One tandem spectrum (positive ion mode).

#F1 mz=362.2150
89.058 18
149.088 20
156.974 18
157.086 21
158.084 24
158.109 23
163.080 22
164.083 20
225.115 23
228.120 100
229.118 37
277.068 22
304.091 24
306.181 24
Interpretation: Fragments with one fitting formula: 157.086 C8H13O3+, 89.058 C4H9O2+. Commonly read as 89.058 (polyethylene glycol unit), though other structures fit. It comes off at 57 s.

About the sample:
Organism: Homo sapiens
Instrument: maXis
Study design: Forensic study of skin chemistry from swabs of volunteers' hands (fingers and palm) and of their personal objects such as phones, keys and wallets. Samples come from many healthy volunteers, analysed by LC-MS/MS.
Extract: ethanol-water (1:1)
Material: skin swab, palm
Method: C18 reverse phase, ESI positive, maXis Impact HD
Clinical group: healthy
Dataset: Forensic study, swabs of hands and objects, 80 volunteers.
